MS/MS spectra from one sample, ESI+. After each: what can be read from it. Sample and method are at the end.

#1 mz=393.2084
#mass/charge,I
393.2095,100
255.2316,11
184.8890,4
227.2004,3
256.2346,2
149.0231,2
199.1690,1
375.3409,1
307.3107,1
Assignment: Ion formula C16H34NaO9+; adduct and structure open. This ion alone may not settle the call. RT 480 s.

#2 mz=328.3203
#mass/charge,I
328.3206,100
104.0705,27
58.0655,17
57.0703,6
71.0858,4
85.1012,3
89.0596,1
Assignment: Likely carboxymethyl-hexadecyl-dimethylazanium, CCCCCCCCCCCCCCCC[N+](C)(C)CC(=O)[O-] or a close isomer (C20H41NO2, [M+H]+). Likely class: Carboxylic acids and derivatives. RT 411 s.
Ranked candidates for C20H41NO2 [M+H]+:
  81% carboxymethyl-hexadecyl-dimethylazanium, CCCCCCCCCCCCCCCC[N+](C)(C)CC(=O)[O-]
  19% none of these
Peak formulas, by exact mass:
  57.0703 = C4H9+
  58.0655 = C3H8N+
  71.0858 = C5H11+
  85.1012 = C6H13+
  104.0705 = C4H10NO2+
  328.3206 = precursor

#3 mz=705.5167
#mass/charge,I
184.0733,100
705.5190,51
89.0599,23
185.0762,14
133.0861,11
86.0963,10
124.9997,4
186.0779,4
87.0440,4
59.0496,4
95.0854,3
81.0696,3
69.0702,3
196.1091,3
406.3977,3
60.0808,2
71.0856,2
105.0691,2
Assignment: Formula candidates: C37H74N2O8P+, score 0.52. The first would be C37H73N2O8P as [M+H]+. Under C37H74N2O8P+: peaks explained: 184.0733 C5H15NO4P+, 124.9997 C2H6O4P+, 86.0963 C5H12N+. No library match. RT 493 s.

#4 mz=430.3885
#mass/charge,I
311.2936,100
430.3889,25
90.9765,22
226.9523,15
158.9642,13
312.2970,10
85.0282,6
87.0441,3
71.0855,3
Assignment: [M]+ of C25H52NO4; a weak lead is bis(2-hydroxyethyl)-methyl-(2-octadecanoyloxyethyl)azanium, CCCCCCCCCCCCCCCCCC(=O)OCC[N+](C)(CCO)CCO or something close to it. RT 540 s.
Ranked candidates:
  58% bis(2-hydroxyethyl)-methyl-(2-octadecanoyloxyethyl)azanium, CCCCCCCCCCCCCCCCCC(=O)OCC[N+](C)(CCO)CCO as [M]+
  4% 2-(2-prop-2-enoxyethoxy)ethyl octadecanoate, C=CCOCCOCCOC(=O)CCCCCCCCCCCCCCCCC as [M+NH4]+
  3% 2-[2-[2-(methylamino)ethoxy]ethoxy]ethyl octadecanoate, CCCCCCCCCCCCCCCCCC(=O)OCCOCCOCCNC as [M+H]+
  35% none of these
Peak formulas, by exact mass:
  85.0282 = C4H5O2+
  311.2936 = C20H39O2+
  430.3889 = precursor

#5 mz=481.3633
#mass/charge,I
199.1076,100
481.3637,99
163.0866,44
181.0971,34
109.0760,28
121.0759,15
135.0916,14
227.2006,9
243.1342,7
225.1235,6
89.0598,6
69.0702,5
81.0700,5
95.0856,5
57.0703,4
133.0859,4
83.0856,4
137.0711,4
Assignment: Formula candidates: C27H49N2O5+, score 0.84. Under C27H49N2O5+: fragments: 243.1342 C11H19N2O4+, 227.2006 C14H27O2+, 225.1235 C11H17N2O3+, 199.1076 C9H15N2O3+, 181.0971 C9H13N2O2+, 163.0866 C9H11N2O+, 135.0916 C8H11N2+, 121.0759 C7H9N2+, 109.0760 C6H9N2+, 95.0856 C7H11+, 83.0856 C6H11+, 81.0700 C6H9+, 69.0702 C5H9+, 57.0703 C4H9+. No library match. RT 379 s.

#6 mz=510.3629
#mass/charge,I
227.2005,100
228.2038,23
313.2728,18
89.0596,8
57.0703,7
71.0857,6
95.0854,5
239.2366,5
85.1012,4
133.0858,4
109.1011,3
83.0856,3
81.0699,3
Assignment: Ion C25H52NO9+, likely [M+NH4]+ of C25H48O9; structure open. RT 393 s.
Ranked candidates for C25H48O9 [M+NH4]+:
  42% CCCCCCCCCCCC(=O)OCCOCCOCCOCCOCCOCCC(=O)O
  17% CCCCCCCCCCCC(=O)OCCOCCOCCOCCOCCOCC(=O)OC
  41% none of these
Peak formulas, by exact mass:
  57.0703 = C4H9+
  71.0857 = C5H11+
  85.1012 = C6H13+
  89.0596 = C4H9O2+
  95.0854 = C7H11+
  227.2005 = C14H27O2+
  239.2366 = C16H31O+
  313.2728 = C19H37O3+

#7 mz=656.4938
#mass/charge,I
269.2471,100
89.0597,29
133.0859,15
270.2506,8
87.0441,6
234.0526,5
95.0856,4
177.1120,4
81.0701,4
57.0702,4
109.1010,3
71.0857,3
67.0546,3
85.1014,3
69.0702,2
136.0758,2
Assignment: Ion C33H70NO11+, likely [M+NH4]+ of C33H66O11; structure open. Likely class: Fatty Acyls. RT 448 s.
Ranked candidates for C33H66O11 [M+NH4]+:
  16% CCCCCCCCCCCCCCC(=O)OCCOCCOCCOCCOCCOCCOCCOCCOCCO (in silico)
  3% CC(C)CCCCCCCCCCCC(=O)OCCOCCOCCOCCOCCOCCOCCOCCOCCO (in silico)
  81% none of these
Peak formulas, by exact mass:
  87.0441 = C4H7O2+
  89.0597 = C4H9O2+
  95.0856 = C7H11+
  177.1120 = C8H17O4+
  269.2471 = C17H33O2+

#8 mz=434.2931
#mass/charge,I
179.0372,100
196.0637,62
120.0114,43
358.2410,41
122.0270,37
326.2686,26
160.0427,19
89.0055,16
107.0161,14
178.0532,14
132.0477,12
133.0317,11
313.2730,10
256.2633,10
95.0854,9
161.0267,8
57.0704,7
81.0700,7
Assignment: [M+H]+ of C22H43NO5S; a weak lead is CCCCCCCCCCCCCCCC(=O)NC(CSCC(O)CO)C(=O)O or something close to it. Likely class: Carboxylic acids and derivatives. RT 398 s.
Ranked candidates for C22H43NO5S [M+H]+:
  51% CCCCCCCCCCCCCCCC(=O)NC(CSCC(O)CO)C(=O)O
  9% CCCCCCCCCCCCCCCC(=O)NC(CSC(CO)CO)C(=O)O
  40% none of these
Peak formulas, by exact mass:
  57.0704 = C4H9+
  81.0700 = C6H9+
  89.0055 = C3H5OS+
  95.0854 = C7H11+
  107.0161 = C3H7O2S+
  120.0114 = C3H6NO2S+
  122.0270 = C3H8NO2S+
  132.0477 = C5H10NOS+
  133.0317 = C5H9O2S+
  160.0427 = C6H10NO2S+
  161.0267 = C6H9O3S+
  178.0532 = C6H12NO3S+
  179.0372 = C6H11O4S+
  196.0637 = C6H14NO4S+
  256.2633 = C16H34NO+
  313.2730 = C19H37O3+
  326.2686 = C19H36NO3+
  358.2410 = C19H36NO3S+

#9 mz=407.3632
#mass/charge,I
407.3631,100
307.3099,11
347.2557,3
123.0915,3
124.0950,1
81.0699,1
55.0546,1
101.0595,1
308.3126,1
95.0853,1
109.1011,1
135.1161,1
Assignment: Best ion formula, uncertain: C25H47N2O2+. RT 445 s.
Peak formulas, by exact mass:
  55.0546 = C4H7+
  81.0699 = C6H9+
  95.0853 = C7H11+
  101.0595 = C5H9O2+
  109.1011 = C8H13+
  123.0915 = C7H11N2+
  135.1161 = C10H15+
  307.3099 = C20H39N2+
  407.3631 = precursor

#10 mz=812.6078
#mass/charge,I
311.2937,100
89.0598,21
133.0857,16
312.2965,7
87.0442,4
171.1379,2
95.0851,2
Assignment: Fragments with one fitting formula: 89.0598 C4H9O2+. Often a marker: 89.0598 (polyethylene glycol unit); isomers are possible. No confident formula. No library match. RT 507 s.

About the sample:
Source: Homo sapiens
MS platform: Q Exactive
Study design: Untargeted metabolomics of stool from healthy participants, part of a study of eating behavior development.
Material: stool
Clinical group: healthy
Extract: ethanol-water (9:1)
Method: C18 RP-UHPLC, Q Exactive, positive mode
Study: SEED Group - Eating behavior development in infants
Keywords: Metabolomics
MassIVE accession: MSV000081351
